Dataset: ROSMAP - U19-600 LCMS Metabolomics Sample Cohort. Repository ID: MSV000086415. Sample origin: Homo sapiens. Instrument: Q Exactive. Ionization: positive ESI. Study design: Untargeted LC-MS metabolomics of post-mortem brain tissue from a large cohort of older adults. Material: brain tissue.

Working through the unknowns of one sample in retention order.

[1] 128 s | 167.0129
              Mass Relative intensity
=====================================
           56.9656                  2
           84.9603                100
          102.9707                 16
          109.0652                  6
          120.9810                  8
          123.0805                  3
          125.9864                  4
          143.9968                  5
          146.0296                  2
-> Reads as inorganic or metal-containing ion. Estimated probability 0.80.

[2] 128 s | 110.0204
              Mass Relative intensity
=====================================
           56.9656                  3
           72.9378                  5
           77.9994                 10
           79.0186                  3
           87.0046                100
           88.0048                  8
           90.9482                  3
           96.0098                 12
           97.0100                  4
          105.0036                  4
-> Probably not a sample metabolite as such: magnesium adduct ion, MgC2H4N3O+. This scan alone may not settle the call. Estimated probability 0.89.

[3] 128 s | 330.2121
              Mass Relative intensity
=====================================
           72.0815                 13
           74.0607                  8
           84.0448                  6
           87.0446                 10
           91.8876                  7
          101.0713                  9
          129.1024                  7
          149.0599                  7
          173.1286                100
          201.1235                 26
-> Small ions: 173.1286 C8H17N2O2+, 129.1024 C6H13N2O+, 101.0713 C4H9N2O+, 87.0446 C4H7O2+, 84.0448 C4H6NO+, 74.0607 C3H8NO+, 72.0815 C4H10N+. No formula scored well. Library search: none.

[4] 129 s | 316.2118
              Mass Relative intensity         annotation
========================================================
           72.0816                  8          C4H10N+
          102.0918                100         C5H12NO+
          109.0653                  7           C7H9O+
          114.0917                 10         C6H12NO+
          123.1171                 13           C9H15+
          159.1128                 70
          173.1288                  8
          187.1081                 19
          210.2271                  7
          316.2113                 39 C16H30NO5+ precursor
-> Best ion formula, uncertain: C16H30NO5+. This scan alone may not settle the call. Estimated probability 0.75.

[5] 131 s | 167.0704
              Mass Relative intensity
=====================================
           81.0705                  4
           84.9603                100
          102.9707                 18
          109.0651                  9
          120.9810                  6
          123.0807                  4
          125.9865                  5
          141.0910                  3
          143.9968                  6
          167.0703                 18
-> Composition C9H11O3+; not identified further. May be an in-source fragment. Much of the strong signal is not assigned to this ion.

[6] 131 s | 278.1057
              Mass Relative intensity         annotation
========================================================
           85.0653                 27           C5H9O+
           99.0446                 29          C5H7O2+
          122.0273                100        C3H8NO2S+
          127.0392                 26          C6H7O3+
          139.0754                 49         C8H11O2+
          147.0919                 25
          149.0234                 52          C8H5O3+
          157.0863                 58         C8H13O3+
          189.0581                 57        C8H13O3S+
          219.0568                 53
-> Best ion formula, uncertain: C11H20NO5S+. Estimated probability 0.63.
Ranked candidates for C11H19NO5S [M+H]+: O=C(O)CCCCCCC(=O)NC(CS)C(=O)O (in silico) (11%); none of these (89%)

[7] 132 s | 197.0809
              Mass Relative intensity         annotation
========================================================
           55.0187                  3
           73.0291                 29          C3H5O2+
           95.0496                  3
          125.0599                 31          C7H9O2+
          151.0390                100          C8H7O3+
          151.0753                  4         C9H11O2+
          152.0424                  9
          179.0703                 33        C10H11O3+
          180.0736                  4
          197.0809                 12 C10H13O4+ precursor
-> [M+H]+ of C10H12O4; best candidate, uncertain: beta-Hydroxypropiovanillone, COc1cc(C(=O)CCO)ccc1O. Estimated probability 0.57.
Ranked candidates for C10H12O4 [M+H]+: beta-Hydroxypropiovanillone, COc1cc(C(=O)CCO)ccc1O (57%); 3-hydroxy-1-(3-hydroxy-4-methoxyphenyl)propan-1-one, COc1ccc(C(=O)CCO)cc1O (3%); none of these (40%)

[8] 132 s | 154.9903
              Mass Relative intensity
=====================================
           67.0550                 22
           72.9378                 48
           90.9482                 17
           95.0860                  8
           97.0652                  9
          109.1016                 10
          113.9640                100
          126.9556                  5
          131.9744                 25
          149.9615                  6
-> Probably not a sample metabolite as such: iron adduct ion, FeC4H7N2O+. Estimated probability 0.95.
